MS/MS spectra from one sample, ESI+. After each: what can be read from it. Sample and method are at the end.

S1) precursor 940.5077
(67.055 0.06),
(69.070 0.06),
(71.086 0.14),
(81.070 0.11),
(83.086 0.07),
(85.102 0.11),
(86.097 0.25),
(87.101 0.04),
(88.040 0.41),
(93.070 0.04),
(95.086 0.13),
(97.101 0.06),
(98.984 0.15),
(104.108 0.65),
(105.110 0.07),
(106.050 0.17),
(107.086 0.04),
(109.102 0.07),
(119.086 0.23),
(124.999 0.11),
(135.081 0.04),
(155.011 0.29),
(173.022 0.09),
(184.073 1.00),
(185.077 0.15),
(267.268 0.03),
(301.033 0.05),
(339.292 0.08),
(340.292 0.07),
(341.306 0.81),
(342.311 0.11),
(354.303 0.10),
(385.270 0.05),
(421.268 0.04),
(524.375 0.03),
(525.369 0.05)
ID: Fragments with one fitting formula: 119.086 C9H11+, 109.102 C8H13+, 106.050 C3H8NO3+, 104.108 C5H14NO+, 97.101 C7H13+, 95.086 C7H11+, 88.040 C3H6NO2+, 86.097 C5H12N+, 85.102 C6H13+, 83.086 C6H11+, 81.070 C6H9+, 71.086 C5H11+, 69.070 C5H9+, 67.055 C5H7+. Commonly read as 104.108 (choline), though other structures fit. No confident formula. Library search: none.

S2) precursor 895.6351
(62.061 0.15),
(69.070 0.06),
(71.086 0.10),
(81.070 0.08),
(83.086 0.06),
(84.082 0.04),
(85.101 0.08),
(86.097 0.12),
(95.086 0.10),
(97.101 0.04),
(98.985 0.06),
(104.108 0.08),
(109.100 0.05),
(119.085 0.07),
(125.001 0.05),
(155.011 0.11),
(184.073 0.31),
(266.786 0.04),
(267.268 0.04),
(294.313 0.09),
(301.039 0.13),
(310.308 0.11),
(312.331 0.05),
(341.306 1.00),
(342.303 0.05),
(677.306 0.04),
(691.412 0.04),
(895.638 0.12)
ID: Fragments with one fitting formula: 104.108 C5H14NO+, 95.086 C7H11+, 86.097 C5H12N+, 85.101 C6H13+, 83.086 C6H11+, 81.070 C6H9+, 71.086 C5H11+, 69.070 C5H9+, 62.061 C2H8NO+. No confident formula. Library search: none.

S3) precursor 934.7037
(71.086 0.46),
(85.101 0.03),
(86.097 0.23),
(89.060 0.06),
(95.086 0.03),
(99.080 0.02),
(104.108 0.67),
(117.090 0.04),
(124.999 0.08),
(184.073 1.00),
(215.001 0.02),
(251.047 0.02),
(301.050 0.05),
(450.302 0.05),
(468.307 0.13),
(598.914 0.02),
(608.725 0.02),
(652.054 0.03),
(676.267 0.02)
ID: Fragments with one fitting formula: 104.108 C5H14NO+, 89.060 C4H9O2+, 86.097 C5H12N+, 71.086 C5H11+. Commonly read as 104.108 (choline), though other structures fit. No confident formula. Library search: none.

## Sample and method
Species named by the depositors: Rattus norvegicus
MS platform: Thermo Q Exactive HF-X Orbitrap
Run details: method: positive ion mode, reversed phase HSS T3; material: Rat H9C2 cell line; chromatography: Reversed phase; ACQUITY UPLC HSS T3 (100 x 2.1mm,1.8um)
Dataset: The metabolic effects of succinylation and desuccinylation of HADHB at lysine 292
